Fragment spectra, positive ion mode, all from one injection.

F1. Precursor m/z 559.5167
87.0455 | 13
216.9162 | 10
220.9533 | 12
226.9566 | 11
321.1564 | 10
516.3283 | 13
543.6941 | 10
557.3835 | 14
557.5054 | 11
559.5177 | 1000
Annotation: Best ion formula, uncertain: C34H68N2NaO2+. This ion alone may not settle the call. Observed at 619 s.

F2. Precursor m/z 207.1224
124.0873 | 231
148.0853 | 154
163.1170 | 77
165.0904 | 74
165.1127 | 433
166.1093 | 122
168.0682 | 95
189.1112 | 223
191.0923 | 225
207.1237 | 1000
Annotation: Best ion formula, uncertain: C10H15N4O+. This ion alone may not settle the call. Observed at 613 s.
Fragment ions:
207.1237 C10H15N4O+ (precursor)
191.0923 C9H11N4O+ loss of CH4
165.1127 C8H13N4+ loss of C2H2O
124.0873 C6H10N3+ loss of C4H5NO

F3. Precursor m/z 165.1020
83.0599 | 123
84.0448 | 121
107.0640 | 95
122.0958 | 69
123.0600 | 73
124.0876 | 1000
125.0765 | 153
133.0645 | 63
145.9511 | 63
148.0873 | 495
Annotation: Best ion formula, uncertain: C9H13N2O+. This ion alone may not settle the call. Observed at 591 s.
Fragment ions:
122.0958 C8H12N+ loss of HNCO
84.0448 C4H6NO+ loss of C5H7N
83.0599 C4H7N2+ loss of C5H6O

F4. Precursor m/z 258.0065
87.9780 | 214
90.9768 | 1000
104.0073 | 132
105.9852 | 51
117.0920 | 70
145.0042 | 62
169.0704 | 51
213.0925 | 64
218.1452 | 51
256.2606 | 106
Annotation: Reads as inorganic or metal-containing ion. This scan alone may not settle the call. Observed at 605 s.

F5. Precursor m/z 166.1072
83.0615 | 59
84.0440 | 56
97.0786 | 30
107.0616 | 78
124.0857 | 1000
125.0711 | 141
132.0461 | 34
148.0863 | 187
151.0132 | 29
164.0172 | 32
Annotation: Small ions: 83.0615 C4H7N2+. Observed at 618 s.

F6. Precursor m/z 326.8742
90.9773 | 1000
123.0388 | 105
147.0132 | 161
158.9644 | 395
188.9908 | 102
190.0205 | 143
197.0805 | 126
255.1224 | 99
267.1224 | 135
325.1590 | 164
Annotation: Reads as salt cluster ion (C2H4O4Cl2F3Na3K+). This scan alone may not settle the call. Observed at 615 s.

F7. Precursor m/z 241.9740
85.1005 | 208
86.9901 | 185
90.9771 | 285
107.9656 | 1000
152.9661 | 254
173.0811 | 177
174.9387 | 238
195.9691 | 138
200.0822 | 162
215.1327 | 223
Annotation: Neutral losses: CH2O2 to 195.9691. Observed at 597 s.

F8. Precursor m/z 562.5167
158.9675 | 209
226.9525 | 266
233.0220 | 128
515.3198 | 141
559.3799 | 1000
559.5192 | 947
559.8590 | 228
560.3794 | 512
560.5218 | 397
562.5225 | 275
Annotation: Best ion formula, uncertain: C36H68NO3+. This scan alone may not settle the call. Some main peaks are unassigned, so the spectrum may be mixed. Observed at 601 s.

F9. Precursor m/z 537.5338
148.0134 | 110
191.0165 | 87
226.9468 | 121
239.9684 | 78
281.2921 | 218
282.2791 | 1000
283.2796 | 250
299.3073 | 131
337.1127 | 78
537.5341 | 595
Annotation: Best ion formula, uncertain: C34H69N2O2+. This scan alone may not settle the call. Observed at 620 s.
Chance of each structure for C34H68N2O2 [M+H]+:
N-[2-(hexadecanoylamino)ethyl]hexadecanamide, CCCCCCCCCCCCCCCC(=O)NCCNC(=O)CCCCCCCCCCCCCCC, p=0.15
2-hexyl-N-[2-(2-hexyldecanoylamino)ethyl]decanamide, CCCCCCCCC(CCCCCC)C(=O)NCCNC(=O)C(CCCCCC)CCCCCCCC, p=0.04
something else, p=0.81
Fragment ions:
537.5341 C34H69N2O2+ (precursor)
299.3073 C18H39N2O+
282.2791 C18H36NO+

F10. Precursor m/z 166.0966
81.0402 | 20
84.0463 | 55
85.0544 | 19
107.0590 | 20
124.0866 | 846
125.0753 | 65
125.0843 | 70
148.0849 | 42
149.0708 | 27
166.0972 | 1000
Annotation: Likely formula C8H11N3O ([M+H]+, ion C8H12N3O+). This scan alone may not settle the call. Observed at 603 s.
Chance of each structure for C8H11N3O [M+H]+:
N-(2,5-dimethylpyrimidin-4-yl)acetamide, CC(=O)Nc1nc(C)ncc1C (in silico), p=0.06
CC(=O)Nc1cnc(C)nc1C (in silico), p=0.05
something else, p=0.89
Fragment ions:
166.0972 C8H12N3O+ (precursor)
124.0866 C6H10N3+ loss of C2H2O

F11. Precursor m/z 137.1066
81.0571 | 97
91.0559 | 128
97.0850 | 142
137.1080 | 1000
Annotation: Best ion formula, uncertain: C8H13N2+. This scan alone may not settle the call. Observed at 607 s.

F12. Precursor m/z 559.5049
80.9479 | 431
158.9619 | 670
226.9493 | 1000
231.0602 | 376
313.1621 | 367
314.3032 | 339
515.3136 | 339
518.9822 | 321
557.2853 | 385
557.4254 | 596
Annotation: Best ion formula, uncertain: C35H68NaO3+. This ion alone may not settle the call. Observed at 611 s.

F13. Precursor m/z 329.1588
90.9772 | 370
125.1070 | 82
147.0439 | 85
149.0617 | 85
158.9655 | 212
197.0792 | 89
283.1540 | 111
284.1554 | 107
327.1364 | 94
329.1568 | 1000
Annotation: Neutral losses: CH2O2 to 283.1540. Small ions: 125.1070 C7H13N2+. Observed at 599 s.

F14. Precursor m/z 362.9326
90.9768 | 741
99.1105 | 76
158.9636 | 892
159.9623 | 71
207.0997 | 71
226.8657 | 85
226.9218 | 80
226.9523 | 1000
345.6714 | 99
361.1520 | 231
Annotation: Reads as inorganic or metal-containing ion. Observed at 609 s.

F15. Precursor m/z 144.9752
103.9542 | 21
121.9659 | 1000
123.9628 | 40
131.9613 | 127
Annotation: Reads as inorganic or metal-containing ion. Observed at 622 s.

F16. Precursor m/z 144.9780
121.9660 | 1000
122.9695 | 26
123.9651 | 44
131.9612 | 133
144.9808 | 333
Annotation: Reads as inorganic or metal-containing ion. Observed at 606 s.

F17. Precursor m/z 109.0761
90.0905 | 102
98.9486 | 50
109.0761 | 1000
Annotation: Best ion formula, uncertain: C6H9N2+. This scan alone may not settle the call. Observed at 628 s.

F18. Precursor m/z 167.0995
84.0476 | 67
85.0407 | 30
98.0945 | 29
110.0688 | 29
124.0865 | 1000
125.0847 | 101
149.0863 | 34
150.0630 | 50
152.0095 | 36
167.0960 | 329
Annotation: Likely formula C8H11N3O ([M+H]+, ion C8H12N3O+). What was isolated is the M+1 isotope of that ion. Observed at 613 s.

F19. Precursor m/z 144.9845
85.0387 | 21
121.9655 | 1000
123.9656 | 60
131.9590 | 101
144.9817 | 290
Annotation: Best ion formula, uncertain: C5H2N2NaS+. This scan alone may not settle the call. Some main peaks are unassigned, so the spectrum may be mixed. Observed at 583 s.

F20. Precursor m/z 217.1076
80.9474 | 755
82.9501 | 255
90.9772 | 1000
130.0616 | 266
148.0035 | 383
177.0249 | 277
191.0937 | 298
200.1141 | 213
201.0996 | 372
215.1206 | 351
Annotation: Reads as inorganic or metal-containing ion. This scan alone may not settle the call. Observed at 614 s.

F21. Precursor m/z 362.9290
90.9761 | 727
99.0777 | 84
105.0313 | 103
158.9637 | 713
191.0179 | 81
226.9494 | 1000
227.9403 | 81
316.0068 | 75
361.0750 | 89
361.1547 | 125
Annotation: Reads as inorganic or metal-containing ion. Observed at 606 s.

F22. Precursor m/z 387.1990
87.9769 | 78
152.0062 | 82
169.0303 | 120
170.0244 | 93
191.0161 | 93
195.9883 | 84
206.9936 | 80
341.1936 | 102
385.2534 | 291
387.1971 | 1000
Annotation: Neutral losses: CH2O2 to 341.1936. Observed at 625 s.

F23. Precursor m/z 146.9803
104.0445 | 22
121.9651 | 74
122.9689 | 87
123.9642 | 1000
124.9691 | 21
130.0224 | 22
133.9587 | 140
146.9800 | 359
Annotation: Reads as inorganic or metal-containing ion. Observed at 589 s.

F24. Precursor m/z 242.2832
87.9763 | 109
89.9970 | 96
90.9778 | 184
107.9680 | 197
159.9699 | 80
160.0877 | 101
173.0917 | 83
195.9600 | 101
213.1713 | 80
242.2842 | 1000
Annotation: Best ion formula, uncertain: C16H36N+. This scan alone may not settle the call. Observed at 614 s.

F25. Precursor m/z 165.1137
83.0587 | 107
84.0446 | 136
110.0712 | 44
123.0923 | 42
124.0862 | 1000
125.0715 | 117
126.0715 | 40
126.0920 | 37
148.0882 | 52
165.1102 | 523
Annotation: Candidate ion formulas, none certain: C8H13N4+ (45% of fragment height). If C8H13N4+: peaks explained: 148.0882 C8H10N3+, 124.0862 C6H10N3+, 123.0923 C7H11N2+, 110.0712 C5H8N3+. Observed at 583 s.

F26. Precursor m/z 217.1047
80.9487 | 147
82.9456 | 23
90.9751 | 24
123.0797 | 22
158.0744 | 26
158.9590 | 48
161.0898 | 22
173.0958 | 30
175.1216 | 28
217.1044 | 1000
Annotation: Reads as inorganic or metal-containing ion. This scan alone may not settle the call. Observed at 592 s.

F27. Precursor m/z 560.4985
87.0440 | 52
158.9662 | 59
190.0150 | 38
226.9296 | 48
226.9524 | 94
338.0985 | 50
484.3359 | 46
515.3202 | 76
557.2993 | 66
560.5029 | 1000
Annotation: Ion formula C34H67NNaO3+; adduct and structure open. This ion alone may not settle the call. Observed at 586 s.

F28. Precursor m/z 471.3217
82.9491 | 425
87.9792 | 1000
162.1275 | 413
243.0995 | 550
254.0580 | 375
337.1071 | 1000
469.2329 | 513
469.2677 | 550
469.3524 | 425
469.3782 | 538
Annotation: Small ions: 162.1275 C11H16N+. Observed at 624 s.

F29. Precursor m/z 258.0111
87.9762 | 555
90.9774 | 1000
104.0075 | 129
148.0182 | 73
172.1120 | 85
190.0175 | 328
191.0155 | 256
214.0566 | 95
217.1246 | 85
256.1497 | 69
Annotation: Reads as inorganic or metal-containing ion. Observed at 625 s.

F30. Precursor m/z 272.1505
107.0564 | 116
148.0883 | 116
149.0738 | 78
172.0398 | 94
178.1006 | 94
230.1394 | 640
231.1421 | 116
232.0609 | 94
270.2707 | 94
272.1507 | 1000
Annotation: Neutral losses: C2H2O to 230.1394. Observed at 602 s.

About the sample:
Organism or sample type: Homo sapiens
Instrument: impact
Preparation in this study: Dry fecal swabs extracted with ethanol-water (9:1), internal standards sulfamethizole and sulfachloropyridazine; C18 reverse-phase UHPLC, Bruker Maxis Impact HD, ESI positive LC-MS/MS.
Clinical group: healthy
Material: feces
Method: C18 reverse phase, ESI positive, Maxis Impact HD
Extract: ethanol-water (9:1)
Time: day 18
Project: Malawi Legume Study
Tags: Stool, metabolomics
